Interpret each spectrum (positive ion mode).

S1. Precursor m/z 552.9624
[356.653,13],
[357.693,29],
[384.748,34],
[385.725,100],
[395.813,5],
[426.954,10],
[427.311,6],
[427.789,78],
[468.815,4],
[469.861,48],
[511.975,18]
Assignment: Reads as inorganic or metal-containing ion. Estimated probability 0.65. Retention time: 54.6 min.

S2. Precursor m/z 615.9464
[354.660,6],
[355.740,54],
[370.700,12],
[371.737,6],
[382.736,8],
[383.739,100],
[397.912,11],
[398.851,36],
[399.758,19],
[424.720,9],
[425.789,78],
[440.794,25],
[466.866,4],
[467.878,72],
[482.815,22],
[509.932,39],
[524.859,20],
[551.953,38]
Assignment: Reads as inorganic or metal-containing ion. Estimated probability 0.65. Retention time: 54.6 min.

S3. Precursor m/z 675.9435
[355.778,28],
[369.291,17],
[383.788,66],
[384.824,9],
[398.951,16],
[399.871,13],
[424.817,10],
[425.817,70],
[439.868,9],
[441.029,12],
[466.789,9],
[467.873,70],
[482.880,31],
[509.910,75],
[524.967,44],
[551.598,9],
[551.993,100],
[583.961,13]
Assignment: Reads as inorganic or metal-containing ion. Estimated probability 0.65. Retention time: 54.6 min.

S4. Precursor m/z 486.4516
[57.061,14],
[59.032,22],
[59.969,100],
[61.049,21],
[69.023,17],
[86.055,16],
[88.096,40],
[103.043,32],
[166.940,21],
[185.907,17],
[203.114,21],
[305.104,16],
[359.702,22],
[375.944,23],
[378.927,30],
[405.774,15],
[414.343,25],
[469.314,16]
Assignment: Ion formula probably C29H60NO4+. Some main peaks are unassigned, so the spectrum may be mixed. Retention time: 54.6 min.

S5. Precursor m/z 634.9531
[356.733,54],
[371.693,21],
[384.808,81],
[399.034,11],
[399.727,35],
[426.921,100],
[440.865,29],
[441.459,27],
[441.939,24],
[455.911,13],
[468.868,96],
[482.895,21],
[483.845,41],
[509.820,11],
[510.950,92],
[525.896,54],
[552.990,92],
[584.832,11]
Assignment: Reads as inorganic or metal-containing ion. Estimated probability 0.65. Retention time: 54.6 min.

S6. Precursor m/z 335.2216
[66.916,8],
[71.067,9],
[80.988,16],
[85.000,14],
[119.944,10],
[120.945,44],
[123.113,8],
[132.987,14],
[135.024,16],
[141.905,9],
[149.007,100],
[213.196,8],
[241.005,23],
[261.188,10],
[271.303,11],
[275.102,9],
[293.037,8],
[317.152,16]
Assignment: Ion formula probably C20H31O4+. Retention time: 54.6 min.

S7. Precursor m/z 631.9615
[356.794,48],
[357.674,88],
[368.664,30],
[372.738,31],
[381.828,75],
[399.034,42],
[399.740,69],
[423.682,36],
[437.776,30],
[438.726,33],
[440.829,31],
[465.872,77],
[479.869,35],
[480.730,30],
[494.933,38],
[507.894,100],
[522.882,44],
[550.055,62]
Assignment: Reads as inorganic or metal-containing ion. Estimated probability 0.65. Retention time: 54.6 min.

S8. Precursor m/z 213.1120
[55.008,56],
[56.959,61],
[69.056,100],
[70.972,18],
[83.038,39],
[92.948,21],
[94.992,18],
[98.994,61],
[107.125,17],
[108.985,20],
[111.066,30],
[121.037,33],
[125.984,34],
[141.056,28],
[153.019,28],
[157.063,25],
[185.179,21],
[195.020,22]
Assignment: No formula scored well. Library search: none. Retention time: 54.6 min.

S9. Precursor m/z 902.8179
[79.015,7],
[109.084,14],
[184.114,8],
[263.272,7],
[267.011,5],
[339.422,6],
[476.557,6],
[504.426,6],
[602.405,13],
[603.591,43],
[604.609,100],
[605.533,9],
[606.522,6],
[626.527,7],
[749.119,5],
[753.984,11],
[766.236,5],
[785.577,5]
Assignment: Ion formula probably C57H108NO6+. Some main peaks are unassigned, so the spectrum may be mixed. Retention time: 54.6 min.

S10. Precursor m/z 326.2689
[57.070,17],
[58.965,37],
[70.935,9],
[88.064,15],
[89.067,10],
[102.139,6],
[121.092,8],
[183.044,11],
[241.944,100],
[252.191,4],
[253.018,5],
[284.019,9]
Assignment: Ion formula probably C19H36NO3+. Some main peaks are unassigned, so the spectrum may be mixed. Retention time: 54.6 min.

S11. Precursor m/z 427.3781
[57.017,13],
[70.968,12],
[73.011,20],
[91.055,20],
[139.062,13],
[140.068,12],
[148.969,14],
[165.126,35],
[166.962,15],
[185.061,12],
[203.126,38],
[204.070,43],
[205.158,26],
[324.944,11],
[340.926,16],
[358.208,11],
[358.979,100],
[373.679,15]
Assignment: Composition C26H51O4+; not identified further. A better scan would help confirm this. Some main peaks are unassigned, so the spectrum may be mixed. Retention time: 54.6 min.

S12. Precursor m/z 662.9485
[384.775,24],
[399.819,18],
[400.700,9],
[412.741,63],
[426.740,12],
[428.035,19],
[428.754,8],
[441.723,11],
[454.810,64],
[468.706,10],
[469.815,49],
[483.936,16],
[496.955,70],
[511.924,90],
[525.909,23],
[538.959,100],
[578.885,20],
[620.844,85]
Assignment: Reads as inorganic or metal-containing ion. Estimated probability 0.65. Retention time: 54.6 min.

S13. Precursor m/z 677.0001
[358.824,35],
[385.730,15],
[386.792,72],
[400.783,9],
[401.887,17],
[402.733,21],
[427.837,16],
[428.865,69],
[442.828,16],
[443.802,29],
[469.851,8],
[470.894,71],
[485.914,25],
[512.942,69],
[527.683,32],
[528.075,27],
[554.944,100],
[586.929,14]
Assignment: Reads as inorganic or metal-containing ion. Estimated probability 0.65. Retention time: 54.6 min.

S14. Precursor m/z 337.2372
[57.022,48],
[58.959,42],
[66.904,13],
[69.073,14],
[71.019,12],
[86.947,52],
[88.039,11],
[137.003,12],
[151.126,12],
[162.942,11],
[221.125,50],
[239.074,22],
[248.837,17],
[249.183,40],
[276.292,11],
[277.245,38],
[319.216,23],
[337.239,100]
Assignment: No formula scored well. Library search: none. Retention time: 54.6 min.

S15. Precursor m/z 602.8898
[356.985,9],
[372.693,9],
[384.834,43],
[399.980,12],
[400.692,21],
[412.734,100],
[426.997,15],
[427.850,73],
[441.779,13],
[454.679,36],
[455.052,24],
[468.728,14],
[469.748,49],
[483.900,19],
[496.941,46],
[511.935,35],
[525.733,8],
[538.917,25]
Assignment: Reads as inorganic or metal-containing ion. Estimated probability 0.65. Retention time: 54.6 min.

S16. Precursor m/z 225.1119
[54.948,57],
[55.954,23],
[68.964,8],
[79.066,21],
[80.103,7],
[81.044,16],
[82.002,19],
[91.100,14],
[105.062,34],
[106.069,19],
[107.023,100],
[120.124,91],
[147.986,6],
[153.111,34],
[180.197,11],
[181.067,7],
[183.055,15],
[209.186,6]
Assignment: Composition C12H17O4+; not identified further. A better scan would help confirm this. Some main peaks are unassigned, so the spectrum may be mixed. Retention time: 54.7 min.

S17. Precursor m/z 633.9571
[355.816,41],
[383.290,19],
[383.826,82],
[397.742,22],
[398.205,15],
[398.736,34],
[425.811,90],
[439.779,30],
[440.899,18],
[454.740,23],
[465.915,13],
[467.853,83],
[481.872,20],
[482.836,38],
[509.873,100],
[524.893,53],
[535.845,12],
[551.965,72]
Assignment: Reads as inorganic or metal-containing ion. Estimated probability 0.65. Retention time: 54.6 min.

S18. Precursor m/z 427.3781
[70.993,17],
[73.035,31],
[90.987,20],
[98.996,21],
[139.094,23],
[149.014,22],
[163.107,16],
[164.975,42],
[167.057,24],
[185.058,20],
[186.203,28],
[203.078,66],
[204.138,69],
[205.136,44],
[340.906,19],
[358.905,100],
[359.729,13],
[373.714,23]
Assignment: Composition C26H51O4+; not identified further. A better scan would help confirm this. Some main peaks are unassigned, so the spectrum may be mixed. Retention time: 54.6 min.

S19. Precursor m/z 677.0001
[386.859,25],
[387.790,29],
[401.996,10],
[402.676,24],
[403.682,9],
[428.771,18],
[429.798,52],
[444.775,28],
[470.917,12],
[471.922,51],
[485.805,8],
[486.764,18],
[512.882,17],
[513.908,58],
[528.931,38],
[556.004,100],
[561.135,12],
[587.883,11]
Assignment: Reads as inorganic or metal-containing ion. Estimated probability 0.65. Retention time: 54.6 min.

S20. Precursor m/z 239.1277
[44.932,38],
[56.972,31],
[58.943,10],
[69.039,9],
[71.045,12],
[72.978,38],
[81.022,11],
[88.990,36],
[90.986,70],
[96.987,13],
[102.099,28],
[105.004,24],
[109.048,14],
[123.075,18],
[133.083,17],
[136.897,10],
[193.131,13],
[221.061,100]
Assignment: Ion formula probably C13H19O4+. A better scan would help confirm this. Some main peaks are unassigned, so the spectrum may be mixed. Retention time: 54.6 min.

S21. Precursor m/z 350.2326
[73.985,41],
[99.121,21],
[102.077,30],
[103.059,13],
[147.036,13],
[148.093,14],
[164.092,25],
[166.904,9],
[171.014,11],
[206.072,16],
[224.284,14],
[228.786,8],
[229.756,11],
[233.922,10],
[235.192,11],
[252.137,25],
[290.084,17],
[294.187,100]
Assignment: Ion formula probably C20H32NO4+. Retention time: 54.6 min.

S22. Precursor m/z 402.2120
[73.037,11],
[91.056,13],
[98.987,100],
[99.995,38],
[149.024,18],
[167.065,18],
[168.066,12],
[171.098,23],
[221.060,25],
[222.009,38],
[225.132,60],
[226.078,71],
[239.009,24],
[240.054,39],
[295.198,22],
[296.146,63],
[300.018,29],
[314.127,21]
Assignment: Reads as siloxane background ion. A better scan would help confirm this. Estimated probability 0.93. Retention time: 54.6 min.

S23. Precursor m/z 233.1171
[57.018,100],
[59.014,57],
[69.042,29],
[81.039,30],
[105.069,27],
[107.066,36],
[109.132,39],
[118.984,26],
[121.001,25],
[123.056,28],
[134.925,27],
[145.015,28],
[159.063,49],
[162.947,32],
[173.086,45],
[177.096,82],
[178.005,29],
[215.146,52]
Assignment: No formula scored well. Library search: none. Retention time: 54.6 min.

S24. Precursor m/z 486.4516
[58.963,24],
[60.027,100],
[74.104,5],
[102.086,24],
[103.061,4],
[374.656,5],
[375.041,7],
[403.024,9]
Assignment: Ion formula probably C29H60NO4+. Some main peaks are unassigned, so the spectrum may be mixed. Retention time: 54.6 min.

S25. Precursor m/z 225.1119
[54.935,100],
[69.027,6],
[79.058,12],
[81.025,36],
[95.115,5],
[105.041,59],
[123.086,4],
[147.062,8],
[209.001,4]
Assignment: Composition C12H17O4+; not identified further. A better scan would help confirm this. Some main peaks are unassigned, so the spectrum may be mixed. Retention time: 54.6 min.

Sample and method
Organism: Homo sapiens
Mass spectrometer: Orbitrap Eclipse
Study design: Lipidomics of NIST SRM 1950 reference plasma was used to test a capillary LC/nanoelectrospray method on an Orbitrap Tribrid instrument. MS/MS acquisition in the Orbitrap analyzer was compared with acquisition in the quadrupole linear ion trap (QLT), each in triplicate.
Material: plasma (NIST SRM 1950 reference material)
Method: MS/MS in quadrupole linear ion trap
Title: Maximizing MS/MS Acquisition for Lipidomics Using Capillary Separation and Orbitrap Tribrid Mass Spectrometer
